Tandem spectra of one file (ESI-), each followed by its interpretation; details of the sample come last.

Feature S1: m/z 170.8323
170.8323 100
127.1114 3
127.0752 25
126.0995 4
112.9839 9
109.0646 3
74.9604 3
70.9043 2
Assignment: Likely inorganic or metal-containing ion. Estimated probability 0.80. The spectrum may be mixed. Retention 26.7 min. CE 21.5.

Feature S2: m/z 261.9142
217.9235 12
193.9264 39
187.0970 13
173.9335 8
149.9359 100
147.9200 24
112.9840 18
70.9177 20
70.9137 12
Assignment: Likely inorganic or metal-containing ion. Estimated probability 0.80. Retention 26.7 min. CE 21.5.

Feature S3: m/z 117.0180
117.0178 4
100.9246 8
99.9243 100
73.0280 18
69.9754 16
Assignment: Likely inorganic or metal-containing ion. Estimated probability 0.80. The spectrum may be mixed. Retention 26.7 min. CE 21.5.

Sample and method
Organism: Solanum lycopersicum
MS platform: Thermo Q Exactive Plus Orbitrap
Strain: Moneymaker
Treatment: control (no waterlogging)
Method: C30 reversed phase, negative mode
Material: roots
Extract: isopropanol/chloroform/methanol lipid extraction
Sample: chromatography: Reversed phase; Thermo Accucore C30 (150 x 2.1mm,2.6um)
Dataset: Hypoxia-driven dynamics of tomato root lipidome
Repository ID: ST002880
